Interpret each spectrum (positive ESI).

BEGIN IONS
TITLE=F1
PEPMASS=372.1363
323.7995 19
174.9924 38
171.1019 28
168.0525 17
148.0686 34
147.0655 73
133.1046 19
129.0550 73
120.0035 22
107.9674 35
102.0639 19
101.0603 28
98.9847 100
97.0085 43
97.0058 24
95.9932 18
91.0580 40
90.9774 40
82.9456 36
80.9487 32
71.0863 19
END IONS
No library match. Formula: undetermined. Fragments with one fitting formula: 171.1019 C9H15O3+, 147.0655 C6H11O4+, 129.0550 C6H9O3+, 101.0603 C5H9O2+. The spectrum may be mixed. It comes off at 8.3 min. CE 27.5.

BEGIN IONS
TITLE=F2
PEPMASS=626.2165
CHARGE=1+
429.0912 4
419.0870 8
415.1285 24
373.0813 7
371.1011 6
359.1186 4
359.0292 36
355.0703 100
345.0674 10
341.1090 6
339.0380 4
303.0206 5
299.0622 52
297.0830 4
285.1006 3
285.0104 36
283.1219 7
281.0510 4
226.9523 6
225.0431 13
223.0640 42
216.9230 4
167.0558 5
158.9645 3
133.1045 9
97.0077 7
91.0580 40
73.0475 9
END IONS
Reads as siloxane background ion. Estimated probability 0.95. It comes off at 8.3 min. CE 27.5.

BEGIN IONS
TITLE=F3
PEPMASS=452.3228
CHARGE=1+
442.0310 4
439.0020 5
386.4122 4
317.1965 37
273.1700 6
261.1338 13
255.1590 23
255.1473 6
239.1493 27 C10H23O6+
238.2149 4
217.1075 23 C10H17O5+
195.1231 5 C8H19O5+
180.8939 4
177.1124 6 C8H17O4+
173.0814 8 C8H13O4+
163.1332 100 C8H19O3+ (piece *OCCOCCOCCCC)
157.0862 19 C8H13O3+
155.0705 76 C8H11O3+
149.1176 18 C7H17O3+
145.1226 65 C8H17O2+ (piece *CCOCCOCCCC)
133.0862 42 C6H13O3+
111.0446 8 C6H7O2+
107.0706 21 C4H11O3+
101.0968 10 C6H13O+ (piece *CCOCCCC)
97.0068 11
89.0603 100 C4H9O2+
71.0863 6 C5H11+
57.0707 8 C4H9+ (piece *CCCC)
END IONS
Likely Bis[2-(2-butoxyethoxy)ethyl] hexandioate, CCCCOCCOCCOC(=O)CCCCC(=O)OCCOCCOCCCC (C22H42O8, [M+NH4]+). Estimated probability 0.72. It comes off at 8.3 min. CE 27.5.
Chance of each structure for C22H42O8 [M+NH4]+: Bis[2-(2-butoxyethoxy)ethyl] hexandioate, CCCCOCCOCCOC(=O)CCCCC(=O)OCCOCCOCCCC, p=72%; other, p=28%

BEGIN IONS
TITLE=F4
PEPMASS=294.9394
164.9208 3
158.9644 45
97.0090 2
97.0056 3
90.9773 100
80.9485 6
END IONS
Reads as inorganic or metal-containing ion. Estimated probability 0.80. It comes off at 8.3 min. CE 27.5.

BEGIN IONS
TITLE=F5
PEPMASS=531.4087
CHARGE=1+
345.2081 3
281.2915 3
165.0587 14 C6H13O3S+
147.0476 34 C6H11O2S+
134.0365 3
129.0372 10 C6H9OS+
123.0114 9 C3H7O3S+
115.0759 4
111.1173 7 C8H15+
105.0010 100 C3H5O2S+
101.9882 3
101.9846 3
99.1173 7 C7H15+
97.1019 12 C7H13+
97.0073 9
89.0238 3
85.1019 31 C6H13+
83.0862 7 C6H11+
77.0063 5 C2H5OS+
73.0292 25 C3H5O2+
71.0863 39 C5H11+
69.0706 10 C5H9+
57.0708 35 C4H9+
END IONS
[M+H]+ of C30H58O5S; probably CCCCCCCCCCCCOC(=O)CCSCCC(=O)OCCCCCCC(O)CCCCC or a near isomer. Likely class: Carboxylic acids and derivatives. Estimated probability 0.84. It comes off at 8.3 min. CE 27.5.
Chance of each structure for C30H58O5S [M+H]+: Didodecyl 3,3'-sulphinylbispropionate, CCCCCCCCCCCCOC(=O)CC[S+]([O-])CCC(=O)OCCCCCCCCCCCC, p=30%; CCCCCCCCCCCCOC(=O)CCSCCC(=O)OCCCCCCC(O)CCCCC, p=5%; CCCCCCCCCCCCOC(=O)CCSCC(O)C(=O)OCCCCCCCCCCCC, p=4%; CC(C)CCCCCCCCCOC(=O)CC[S+]([O-])CCC(=O)OCCCCCCCCCC(C)C (in silico), p=3%; CCCCCCCCCCCCOC(=O)CCSCCC(=O)OCCCCCCCCCCCCO (in silico), p=3%; other, p=55%

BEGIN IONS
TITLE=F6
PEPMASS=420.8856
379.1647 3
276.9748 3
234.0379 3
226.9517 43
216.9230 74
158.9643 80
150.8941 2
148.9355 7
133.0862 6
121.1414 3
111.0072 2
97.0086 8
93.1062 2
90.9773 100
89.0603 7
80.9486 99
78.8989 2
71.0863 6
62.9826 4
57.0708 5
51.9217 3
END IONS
Reads as inorganic or metal-containing ion. Estimated probability 0.80. It comes off at 8.3 min. CE 27.5.

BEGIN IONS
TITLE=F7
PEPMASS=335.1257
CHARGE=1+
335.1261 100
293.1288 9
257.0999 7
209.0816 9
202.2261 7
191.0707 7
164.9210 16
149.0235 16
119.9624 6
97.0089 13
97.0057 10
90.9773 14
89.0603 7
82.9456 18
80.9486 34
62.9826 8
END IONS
The ion is C19H20NaO4+. This ion alone may not settle the call. It comes off at 8.3 min. CE 27.5.

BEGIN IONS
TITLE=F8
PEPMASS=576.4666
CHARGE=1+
535.2822 35
507.1112 7
437.2189 7
414.8467 8
345.2098 11
251.8188 7
173.9825 7
165.0584 14 C6H13O3S+
147.0478 34 C6H11O2S+
128.9537 11
123.0113 12 C3H7O3S+
111.1173 16 C8H15+
105.0010 100 C3H5O2S+
99.1174 9 C7H15+
97.1018 23 C7H13+
97.0075 29
90.9773 13
85.1018 24 C6H13+
81.1124 7
73.0291 20 C3H5O2+
71.0864 40 C5H11+
66.0019 48
65.9999 39
57.0708 45 C4H9+
END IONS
Ion C32H66NO5S+, likely [M+NH4]+ of C32H62O5S; structure open. Likely class: Carboxylic acids and derivatives. A better scan would help confirm this. Estimated probability 0.85. It comes off at 8.4 min. CE 27.5.
Chance of each structure for C32H62O5S [M+NH4]+: CCCCCCCCCCCCCCOC(=O)CCS(=O)CCC(=O)OCCCCCCCCCCCC (in silico), p=16%; other, p=84%

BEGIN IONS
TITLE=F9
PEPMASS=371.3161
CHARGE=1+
355.0703 8
329.0850 8
285.0102 10
268.2636 8
192.8296 4
189.1133 6 C9H17O4+
171.1019 28 C9H15O3+
164.9210 7
156.1202 4
147.0654 100 C6H11O4+
133.1043 6
129.0550 97 C6H9O3+
128.9541 5
111.0445 39 C6H7O2+
107.9673 5
101.0603 49 C5H9O2+
98.9197 6
97.0082 23
91.0579 20
90.9773 12
82.9455 8
71.0863 23 C5H11+
69.9575 4
61.9461 5
57.0708 21 C4H9+ (piece *CCCC)
52.9706 4
END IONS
Likely Di(2-ethylhexyl) adipate, CCCCC(CC)COC(=O)CCCCC(=O)OCC(CC)CCCC (C22H42O4, [M+H]+). Likely class: Fatty Acyls. Estimated probability 0.86. It comes off at 8.4 min. CE 27.5.
Chance of each structure for C22H42O4 [M+H]+: Di(2-ethylhexyl) adipate, CCCCC(CC)COC(=O)CCCCC(=O)OCC(CC)CCCC, p=86%; other, p=14%

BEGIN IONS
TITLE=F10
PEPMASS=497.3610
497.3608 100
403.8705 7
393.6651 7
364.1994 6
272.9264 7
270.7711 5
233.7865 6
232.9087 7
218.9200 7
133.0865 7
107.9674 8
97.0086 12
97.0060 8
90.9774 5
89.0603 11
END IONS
The ion is C30H50NaO4+. This ion alone may not settle the call. It comes off at 8.4 min. CE 27.5.

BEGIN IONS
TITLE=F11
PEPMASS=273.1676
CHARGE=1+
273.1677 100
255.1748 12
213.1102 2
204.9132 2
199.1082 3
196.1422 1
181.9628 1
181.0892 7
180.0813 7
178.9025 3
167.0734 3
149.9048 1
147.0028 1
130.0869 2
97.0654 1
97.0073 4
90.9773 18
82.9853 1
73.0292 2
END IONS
The ion is C12H26NaO5+. This ion alone may not settle the call. The spectrum may be mixed. It comes off at 8.4 min. CE 27.5.

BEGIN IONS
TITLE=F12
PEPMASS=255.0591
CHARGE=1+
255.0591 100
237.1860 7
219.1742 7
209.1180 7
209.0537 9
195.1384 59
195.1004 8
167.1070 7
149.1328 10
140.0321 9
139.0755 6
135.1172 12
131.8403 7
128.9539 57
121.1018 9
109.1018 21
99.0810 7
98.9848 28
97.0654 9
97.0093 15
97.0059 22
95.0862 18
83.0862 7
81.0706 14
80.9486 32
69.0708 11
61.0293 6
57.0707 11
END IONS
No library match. Formula: undetermined. Neutral losses: CH2O2 to 209.0537. It comes off at 8.4 min. CE 27.5.

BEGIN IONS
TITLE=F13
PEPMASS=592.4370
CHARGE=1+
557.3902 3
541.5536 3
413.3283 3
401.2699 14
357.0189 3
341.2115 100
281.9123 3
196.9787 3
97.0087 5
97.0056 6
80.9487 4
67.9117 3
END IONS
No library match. Formula: undetermined. It comes off at 8.4 min. CE 27.5.

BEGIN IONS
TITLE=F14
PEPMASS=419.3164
399.7775 6
370.2412 6
358.7815 7
323.3208 6
307.1101 13
304.7063 7
261.2596 7
252.0311 7
222.8789 9
209.0809 13 C11H13O4+
207.2375 6
192.7991 6
191.0701 8 C11H11O3+
167.0343 14 C8H7O4+
164.9206 22
163.8796 7
149.0237 66 C8H5O3+
147.9984 12
133.0860 7
114.1235 7
97.0091 15
97.0061 10
85.1019 61 C6H13+
80.9486 20
71.0863 100 C5H11+
66.0730 75
66.0715 12
57.0708 43 C4H9+
END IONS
Best ion formula, uncertain: C26H43O4+. This ion alone may not settle the call. Estimated probability 0.78. It comes off at 8.4 min. CE 27.5.

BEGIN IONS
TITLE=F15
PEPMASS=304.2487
199.1696 10 C12H23O2+
184.1390 3
152.8569 3
113.0599 5 C6H9O2+
111.1173 100 C8H15+
107.9675 8
97.0068 11
90.9773 16
85.1020 5 C6H13+
82.9457 9
71.0501 6 C4H7O+ (piece *C(=O)C(C)C)
69.0707 24 C5H9+
52.0409 3
END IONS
Likely 2,2,4-Trimethyl-1,3-pentadienol diisobutyrate, CC(C)C(=O)OCC(C)(C)C(OC(=O)C(C)C)C(C)C (C16H30O4, [M+NH4]+). Likely class: Carboxylic acids and derivatives. Estimated probability 0.86. It comes off at 8.4 min. CE 27.5.
Chance of each structure for C16H30O4 [M+NH4]+: 2,2,4-Trimethyl-1,3-pentadienol diisobutyrate, CC(C)C(=O)OCC(C)(C)C(OC(=O)C(C)C)C(C)C, p=86%; (3-butanoyloxy-2,2,4-trimethylpentyl) butanoate, CCCC(=O)OCC(C)(C)C(OC(=O)CCC)C(C)C, p=4%; other, p=10%

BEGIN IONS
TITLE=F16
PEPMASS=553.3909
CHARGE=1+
553.3911 14 precursor
313.1812 100 C15H30NaO3S+
263.1985 4
97.0062 4
END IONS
[M+Na]+ of C30H58O5S; probably CCCCCCCCCCCCOC(=O)CCSCCC(=O)OCCCCCCC(O)CCCCC or a near isomer. Likely class: Carboxylic acids and derivatives. This ion alone may not settle the call. Estimated probability 0.81. It comes off at 8.4 min. CE 27.5.

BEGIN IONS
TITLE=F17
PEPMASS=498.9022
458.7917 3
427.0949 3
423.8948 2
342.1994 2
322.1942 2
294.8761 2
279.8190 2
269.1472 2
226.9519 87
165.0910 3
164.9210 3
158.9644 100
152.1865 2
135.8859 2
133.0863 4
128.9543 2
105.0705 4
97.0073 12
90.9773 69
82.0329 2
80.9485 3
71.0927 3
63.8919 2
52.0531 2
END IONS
Likely salt cluster ion: C7H3O10F6Na6+. Estimated probability 0.96. It comes off at 8.4 min. CE 27.5.

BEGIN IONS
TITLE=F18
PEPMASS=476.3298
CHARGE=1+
463.2979 9
432.2174 4
407.2360 24
403.2404 30 C24H36O3P+ (loss of C4H11N)
347.1985 5
347.1775 100 C20H28O3P+
338.9505 3
291.1151 17 C16H20O3P+
232.9094 6
222.8796 7
189.8067 4
185.0085 4
173.0996 4
164.9215 3
163.1813 4
149.0239 5
133.0863 5
123.8968 4
103.9668 3
101.8537 3
97.0078 19
90.9773 5
89.0604 6
85.1019 9 C6H13+
71.0863 5 C5H11+
66.9132 3
57.0707 11 C4H9+
END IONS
[M+NH4]+ of C28H43O3P; best candidate, uncertain: bis(2,4-ditert-butylphenyl) hydrogen phosphite, CC(C)(C)c1ccc(OP(O)Oc2ccc(C(C)(C)C)cc2C(C)(C)C)c(C(C)(C)C)c1. Likely class: Benzene and substituted derivatives. Estimated probability 0.53. It comes off at 8.4 min. CE 27.5.
Chance of each structure for C28H43O3P [M+NH4]+: bis(2,4-ditert-butylphenyl) hydrogen phosphite, CC(C)(C)c1ccc(OP(O)Oc2ccc(C(C)(C)C)cc2C(C)(C)C)c(C(C)(C)C)c1, p=53%; other, p=47%

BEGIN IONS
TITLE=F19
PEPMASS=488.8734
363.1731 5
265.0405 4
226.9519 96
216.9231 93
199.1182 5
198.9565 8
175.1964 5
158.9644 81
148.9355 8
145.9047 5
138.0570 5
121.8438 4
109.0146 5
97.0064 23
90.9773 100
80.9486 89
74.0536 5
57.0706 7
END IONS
Reads as inorganic or metal-containing ion. Estimated probability 0.80. It comes off at 8.4 min. CE 27.5.

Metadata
Mass spectrometer: Thermo Q Exactive Orbitrap
Run type: blank
Method: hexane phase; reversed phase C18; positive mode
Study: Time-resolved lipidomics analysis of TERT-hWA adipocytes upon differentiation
